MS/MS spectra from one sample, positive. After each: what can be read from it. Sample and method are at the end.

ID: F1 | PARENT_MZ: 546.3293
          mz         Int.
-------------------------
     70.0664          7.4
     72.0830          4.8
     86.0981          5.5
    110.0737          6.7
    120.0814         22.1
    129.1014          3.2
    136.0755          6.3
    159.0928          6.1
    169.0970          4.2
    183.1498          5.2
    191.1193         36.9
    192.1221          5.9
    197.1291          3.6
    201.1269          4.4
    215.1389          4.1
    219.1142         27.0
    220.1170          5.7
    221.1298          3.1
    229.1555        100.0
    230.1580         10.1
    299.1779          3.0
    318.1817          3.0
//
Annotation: Ion C28H44N5O6+, likely [M+H]+ of C28H43N5O6; structure open. Likely class: Polypeptides. Retention 3.8 min.
Assigned peaks: 70.0664 C4H8N+; 159.0928 C10H11N2+; 183.1498 C10H19N2O+; 191.1193 C11H15N2O+; 219.1142 C12H15N2O2+; 229.1555 C11H21N2O3+

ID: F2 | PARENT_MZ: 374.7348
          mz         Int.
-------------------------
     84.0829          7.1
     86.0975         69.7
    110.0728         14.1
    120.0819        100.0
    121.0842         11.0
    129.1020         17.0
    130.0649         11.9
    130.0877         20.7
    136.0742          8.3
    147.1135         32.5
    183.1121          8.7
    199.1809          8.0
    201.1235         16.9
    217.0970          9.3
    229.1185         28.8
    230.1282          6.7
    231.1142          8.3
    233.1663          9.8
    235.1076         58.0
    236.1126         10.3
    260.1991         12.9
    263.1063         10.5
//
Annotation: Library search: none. No confident formula. Low-mass fragments fit 147.1135 C6H15N2O2+, 86.0975 C5H12N+. Often a marker: 86.0975 (leucine or isoleucine immonium); isomers are possible. Retention 3.9 min.

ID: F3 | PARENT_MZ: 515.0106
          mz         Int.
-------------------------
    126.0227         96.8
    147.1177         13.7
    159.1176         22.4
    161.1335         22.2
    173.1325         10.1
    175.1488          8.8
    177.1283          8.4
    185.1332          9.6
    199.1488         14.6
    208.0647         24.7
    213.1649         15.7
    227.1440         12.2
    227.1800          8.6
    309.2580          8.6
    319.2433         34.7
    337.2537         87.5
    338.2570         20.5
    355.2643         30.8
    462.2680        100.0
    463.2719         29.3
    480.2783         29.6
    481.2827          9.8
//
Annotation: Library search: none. No confident formula. Low-mass fragments fit 161.1335 C12H17+, 159.1176 C12H15+, 147.1177 C11H15+. Retention 3.9 min.

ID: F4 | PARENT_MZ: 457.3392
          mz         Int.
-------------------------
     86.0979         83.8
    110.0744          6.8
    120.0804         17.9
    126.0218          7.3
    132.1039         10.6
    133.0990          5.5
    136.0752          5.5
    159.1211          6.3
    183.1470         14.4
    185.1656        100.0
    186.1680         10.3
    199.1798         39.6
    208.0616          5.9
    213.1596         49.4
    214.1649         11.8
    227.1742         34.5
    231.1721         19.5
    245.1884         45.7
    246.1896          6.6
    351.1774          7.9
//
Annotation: Tentative composition C23H45N4O5+. This scan alone may not settle the call. Retention 3.9 min.

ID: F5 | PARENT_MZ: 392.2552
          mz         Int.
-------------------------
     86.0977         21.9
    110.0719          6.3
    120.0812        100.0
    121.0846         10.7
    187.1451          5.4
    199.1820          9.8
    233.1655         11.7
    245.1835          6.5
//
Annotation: Tentatively Phe-Leu-Ile, CCC(C)C(NC(=O)C(CC(C)C)NC(=O)C(N)Cc1ccccc1)C(=O)O or a related isomer (C21H33N3O4, [M+H]+). Likely class: Polypeptides. Retention 3.9 min.
Assigned peaks: 86.0977 C5H12N+; 110.0719 C5H8N3+; 187.1451 C9H19N2O2+; 199.1820 C11H23N2O+; 233.1655 C14H21N2O+

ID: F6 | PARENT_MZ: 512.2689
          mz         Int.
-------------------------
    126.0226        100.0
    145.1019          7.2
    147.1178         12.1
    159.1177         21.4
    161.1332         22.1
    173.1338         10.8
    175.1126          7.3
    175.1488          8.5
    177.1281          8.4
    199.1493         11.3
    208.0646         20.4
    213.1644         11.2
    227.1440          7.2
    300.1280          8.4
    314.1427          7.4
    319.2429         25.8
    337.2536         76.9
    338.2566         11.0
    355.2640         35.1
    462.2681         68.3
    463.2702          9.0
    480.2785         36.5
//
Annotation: Tentative composition C26H42NO7S+. Retention 3.9 min.
Assigned peaks: 126.0226 C2H8NO3S+; 145.1019 C11H13+; 147.1178 C11H15+; 159.1177 C12H15+; 161.1332 C12H17+; 173.1338 C13H17+; 175.1126 C12H15O+; 175.1488 C13H19+; 177.1281 C12H17O+; 199.1493 C15H19+; 208.0646 C7H14NO4S+; 213.1644 C16H21+; 227.1440 C16H19O+; 300.1280 C14H22NO4S+; 314.1427 C15H24NO4S+; 319.2429 C24H31+; 337.2536 C24H33O+; 355.2640 C24H35O2+

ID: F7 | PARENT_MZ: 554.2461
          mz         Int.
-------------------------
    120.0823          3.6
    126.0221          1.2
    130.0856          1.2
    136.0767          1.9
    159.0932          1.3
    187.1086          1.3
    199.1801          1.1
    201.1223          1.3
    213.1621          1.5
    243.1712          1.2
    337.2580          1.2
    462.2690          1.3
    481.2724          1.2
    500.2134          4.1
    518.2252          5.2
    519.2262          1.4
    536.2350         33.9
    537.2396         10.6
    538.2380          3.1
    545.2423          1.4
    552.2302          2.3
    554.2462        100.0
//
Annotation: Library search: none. No confident formula. Neutral losses: 2 H2O to 518.2252. Retention 4.0 min.

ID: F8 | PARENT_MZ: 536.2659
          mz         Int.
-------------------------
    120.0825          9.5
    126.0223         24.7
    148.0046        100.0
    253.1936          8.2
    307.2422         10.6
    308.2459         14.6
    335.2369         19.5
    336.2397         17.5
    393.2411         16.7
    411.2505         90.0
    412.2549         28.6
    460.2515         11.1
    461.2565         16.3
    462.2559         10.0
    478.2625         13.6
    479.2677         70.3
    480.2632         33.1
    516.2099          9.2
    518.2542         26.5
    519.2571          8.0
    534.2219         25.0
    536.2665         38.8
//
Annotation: Ion C26H43NNaO7S+, likely [M+Na]+ of C26H43NO7S; structure open. Retention 4.1 min.

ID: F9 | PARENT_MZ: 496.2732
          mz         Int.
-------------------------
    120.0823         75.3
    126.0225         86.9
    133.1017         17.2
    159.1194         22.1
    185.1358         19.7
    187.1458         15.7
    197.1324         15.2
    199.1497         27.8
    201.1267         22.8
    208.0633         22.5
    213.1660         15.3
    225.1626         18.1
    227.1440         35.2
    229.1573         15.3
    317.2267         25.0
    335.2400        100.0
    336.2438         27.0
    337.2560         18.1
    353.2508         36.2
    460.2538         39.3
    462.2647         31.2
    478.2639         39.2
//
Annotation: [M+H-H2O]+ of C26H43NO7S; probably CC(CCC(=O)NCCS(=O)(=O)O)C1CCC2C3C(O)CC4CC(=O)CCC4(C)C3CC(O)C12C or a near isomer. Likely class: Steroids and steroid derivatives. Retention 4.1 min.
Assigned peaks: 126.0225 C2H8NO3S+; 133.1017 C10H13+; 199.1497 C15H19+; 227.1440 C16H19O+; 317.2267 C24H29+; 335.2400 C24H31O+; 353.2508 C24H33O2+; 460.2538 C26H38NO4S+ loss of 2 H2O; 478.2639 C26H40NO5S+ loss of H2O
Possible structures (probability): CC(CCC(=O)NCCS(=O)(=O)O)C1CCC2C3C(O)CC4CC(=O)CCC4(C)C3CC(O)C12C as [M+H-H2O]+ (0.19); CC(CCC(=O)NCCS(=O)(=O)O)C1CCC2C3CCC4CC(=O)CCC4(C)C3=CC(O)C12C as [M+H]+ (in silico) (0.11); other (0.70)

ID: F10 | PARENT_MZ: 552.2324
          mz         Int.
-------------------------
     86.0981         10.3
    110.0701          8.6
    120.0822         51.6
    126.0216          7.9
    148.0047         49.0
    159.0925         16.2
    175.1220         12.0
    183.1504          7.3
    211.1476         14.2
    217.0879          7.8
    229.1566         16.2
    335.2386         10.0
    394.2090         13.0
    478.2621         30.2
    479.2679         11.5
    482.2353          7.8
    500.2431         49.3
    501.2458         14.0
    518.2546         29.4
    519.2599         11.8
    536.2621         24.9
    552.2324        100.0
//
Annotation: Tentative composition C24H34N5O10+. The call may need more than this one scan. Retention 4.1 min.

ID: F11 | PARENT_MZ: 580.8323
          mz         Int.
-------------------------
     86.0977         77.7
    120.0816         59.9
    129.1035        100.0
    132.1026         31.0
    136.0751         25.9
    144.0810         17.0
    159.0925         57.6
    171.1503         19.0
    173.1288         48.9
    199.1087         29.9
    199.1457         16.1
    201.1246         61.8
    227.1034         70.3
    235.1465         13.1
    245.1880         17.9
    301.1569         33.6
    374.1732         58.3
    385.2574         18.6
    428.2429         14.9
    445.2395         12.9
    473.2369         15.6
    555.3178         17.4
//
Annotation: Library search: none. No confident formula. Low-mass fragments fit 171.1503 C9H19N2O+, 159.0925 C10H11N2+, 144.0810 C10H10N+, 132.1026 C6H14NO2+. Often a marker: 159.0925 (tryptophan immonium); isomers are possible. Retention 4.1 min.

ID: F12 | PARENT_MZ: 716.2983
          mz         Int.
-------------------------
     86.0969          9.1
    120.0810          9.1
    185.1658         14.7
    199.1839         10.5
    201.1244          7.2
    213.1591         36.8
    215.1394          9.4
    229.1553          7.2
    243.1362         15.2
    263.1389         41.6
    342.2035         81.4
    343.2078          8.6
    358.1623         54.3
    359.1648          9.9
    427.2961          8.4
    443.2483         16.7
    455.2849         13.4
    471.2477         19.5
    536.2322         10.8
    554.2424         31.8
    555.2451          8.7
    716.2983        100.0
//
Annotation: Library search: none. No confident formula. Low-mass fragments fit 86.0969 C5H12N+. Retention 4.2 min.

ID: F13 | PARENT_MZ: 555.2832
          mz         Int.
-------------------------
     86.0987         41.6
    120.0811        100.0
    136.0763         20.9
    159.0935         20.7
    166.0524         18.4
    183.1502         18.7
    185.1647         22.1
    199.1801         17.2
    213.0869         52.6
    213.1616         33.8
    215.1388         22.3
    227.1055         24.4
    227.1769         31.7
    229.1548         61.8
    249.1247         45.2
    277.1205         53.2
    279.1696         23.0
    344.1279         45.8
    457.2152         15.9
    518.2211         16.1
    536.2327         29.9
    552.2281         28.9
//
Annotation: Tentative composition C29H39N4O7+. Retention 4.2 min.
Assigned peaks: 166.0524 C11H6N2+•; 183.1502 C10H19N2O+; 213.1616 C11H21N2O2+; 227.1055 C13H13N3O+•; 227.1769 C12H23N2O2+; 249.1247 C13H17N2O3+; 277.1205 C14H17N2O4+; 344.1279 C19H20O6+•; 457.2152 C28H29N2O4+ loss of CH10N2O3

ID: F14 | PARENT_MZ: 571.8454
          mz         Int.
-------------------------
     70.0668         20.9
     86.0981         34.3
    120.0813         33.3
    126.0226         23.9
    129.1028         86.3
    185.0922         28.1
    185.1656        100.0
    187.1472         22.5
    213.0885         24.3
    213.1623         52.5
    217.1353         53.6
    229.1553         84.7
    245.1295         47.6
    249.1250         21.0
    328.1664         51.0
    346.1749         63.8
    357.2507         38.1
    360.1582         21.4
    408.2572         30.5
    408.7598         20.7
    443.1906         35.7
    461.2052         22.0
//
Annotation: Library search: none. No confident formula. Retention 4.2 min.

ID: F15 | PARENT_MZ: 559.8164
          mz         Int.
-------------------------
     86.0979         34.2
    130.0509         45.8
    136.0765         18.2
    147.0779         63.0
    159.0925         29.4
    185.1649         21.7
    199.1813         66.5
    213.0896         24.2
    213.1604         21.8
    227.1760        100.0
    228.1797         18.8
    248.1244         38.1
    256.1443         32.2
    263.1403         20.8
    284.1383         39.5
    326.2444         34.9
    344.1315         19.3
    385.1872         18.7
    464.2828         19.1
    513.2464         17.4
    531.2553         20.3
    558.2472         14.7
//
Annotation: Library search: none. No confident formula. Low-mass fragments fit 159.0925 C10H11N2+, 130.0509 C5H8NO3+. Often a marker: 159.0925 (tryptophan immonium); isomers are possible. Retention 4.2 min.

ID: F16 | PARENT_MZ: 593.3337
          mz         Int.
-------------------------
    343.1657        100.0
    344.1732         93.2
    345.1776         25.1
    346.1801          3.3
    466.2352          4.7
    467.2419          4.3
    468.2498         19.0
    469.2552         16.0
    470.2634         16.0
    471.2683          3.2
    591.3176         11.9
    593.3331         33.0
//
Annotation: Ion C33H45N4O6+, likely [M+H]+ of C33H44N4O6; structure open. Retention 4.3 min.

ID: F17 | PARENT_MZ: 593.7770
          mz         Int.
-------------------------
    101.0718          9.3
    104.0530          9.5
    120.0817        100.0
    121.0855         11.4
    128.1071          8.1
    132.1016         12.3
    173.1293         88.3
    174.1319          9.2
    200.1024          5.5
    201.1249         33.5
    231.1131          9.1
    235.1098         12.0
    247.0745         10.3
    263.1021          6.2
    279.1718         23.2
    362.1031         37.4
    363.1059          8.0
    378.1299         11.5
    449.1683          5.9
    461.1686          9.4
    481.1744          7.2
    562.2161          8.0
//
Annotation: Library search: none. No confident formula. Low-mass fragments fit 173.1293 C8H17N2O2+, 101.0718 C4H9N2O+. Retention 4.4 min.

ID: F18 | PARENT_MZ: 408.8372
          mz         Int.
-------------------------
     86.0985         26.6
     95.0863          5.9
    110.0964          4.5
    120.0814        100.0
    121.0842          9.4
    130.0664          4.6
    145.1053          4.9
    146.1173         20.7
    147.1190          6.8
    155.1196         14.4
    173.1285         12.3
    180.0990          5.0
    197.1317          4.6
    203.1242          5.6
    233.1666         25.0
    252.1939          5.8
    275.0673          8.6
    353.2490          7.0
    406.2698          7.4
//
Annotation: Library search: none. No confident formula. Low-mass fragments fit 95.0863 C7H11+. Retention 4.4 min.

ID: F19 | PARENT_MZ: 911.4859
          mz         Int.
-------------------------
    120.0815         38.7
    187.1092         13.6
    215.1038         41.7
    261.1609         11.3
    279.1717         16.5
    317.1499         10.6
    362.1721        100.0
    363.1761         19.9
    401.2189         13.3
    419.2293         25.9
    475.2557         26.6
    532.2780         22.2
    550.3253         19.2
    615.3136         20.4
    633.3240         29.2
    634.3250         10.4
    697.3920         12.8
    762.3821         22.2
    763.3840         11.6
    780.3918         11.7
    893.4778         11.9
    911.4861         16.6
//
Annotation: Ion C45H67N8O12+, likely [M+H]+ of C45H66N8O12; structure open. Retention 4.5 min.
Assigned peaks: 187.1092 C8H15N2O3+; 215.1038 C9H15N2O4+; 261.1609 C15H21N2O2+; 279.1717 C15H23N2O3+; 362.1721 C18H24N3O5+; 633.3240 C25H45N8O11+; 762.3821 C36H54N6O12+•; 893.4778 C45H65N8O11+ loss of H2O; 911.4861 C45H67N8O12+ precursor

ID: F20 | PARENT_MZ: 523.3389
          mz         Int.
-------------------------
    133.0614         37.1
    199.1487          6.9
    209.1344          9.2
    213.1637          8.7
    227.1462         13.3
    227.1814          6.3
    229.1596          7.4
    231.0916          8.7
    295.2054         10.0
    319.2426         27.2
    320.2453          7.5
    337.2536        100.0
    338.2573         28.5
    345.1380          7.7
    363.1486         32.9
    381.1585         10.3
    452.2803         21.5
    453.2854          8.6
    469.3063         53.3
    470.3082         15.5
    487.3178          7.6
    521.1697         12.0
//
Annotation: Ion formula C28H47N2O7+; adduct and structure open. Retention 4.5 min.

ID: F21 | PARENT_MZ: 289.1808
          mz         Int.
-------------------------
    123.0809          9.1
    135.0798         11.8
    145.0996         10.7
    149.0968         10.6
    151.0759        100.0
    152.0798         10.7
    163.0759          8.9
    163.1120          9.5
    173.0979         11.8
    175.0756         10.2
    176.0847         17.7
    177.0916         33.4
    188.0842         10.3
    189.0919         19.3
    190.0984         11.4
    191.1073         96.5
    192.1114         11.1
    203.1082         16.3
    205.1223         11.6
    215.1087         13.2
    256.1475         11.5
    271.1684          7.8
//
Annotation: Ion C18H25O3+, likely [M+H]+ of C18H24O3; structure open. Retention 4.6 min.
Assigned peaks: 123.0809 C8H11O+; 149.0968 C10H13O+; 151.0759 C9H11O2+; 163.0759 C10H11O2+; 163.1120 C11H15O+; 173.0979 C12H13O+; 175.0756 C11H11O2+; 176.0847 C11H12O2+•; 177.0916 C11H13O2+; 188.0842 C12H12O2+•; 189.0919 C12H13O2+; 191.1073 C12H15O2+ loss of C6H10O; 203.1082 C13H15O2+ loss of C5H10O; 215.1087 C14H15O2+ loss of C4H10O; 256.1475 C17H20O2+•

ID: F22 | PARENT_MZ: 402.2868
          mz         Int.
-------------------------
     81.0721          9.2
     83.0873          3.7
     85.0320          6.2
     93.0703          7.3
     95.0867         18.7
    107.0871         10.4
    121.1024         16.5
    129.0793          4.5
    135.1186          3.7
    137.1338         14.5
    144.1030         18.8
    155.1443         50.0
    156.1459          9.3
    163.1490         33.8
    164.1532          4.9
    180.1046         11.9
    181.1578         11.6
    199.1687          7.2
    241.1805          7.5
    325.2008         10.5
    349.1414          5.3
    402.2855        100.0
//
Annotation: Ion C21H40NO6+, likely [M+H]+ of C21H39NO6; structure open. Retention 4.6 min.
Assigned peaks: 93.0703 C7H9+; 95.0867 C7H11+; 121.1024 C9H13+; 137.1338 C10H17+; 144.1030 C7H14NO2+; 155.1443 C10H19O+; 163.1490 C12H19+; 241.1805 C14H25O3+; 402.2855 C21H40NO6+ precursor

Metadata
Sample origin: Mus musculus
Mass spectrometer: impact
Method: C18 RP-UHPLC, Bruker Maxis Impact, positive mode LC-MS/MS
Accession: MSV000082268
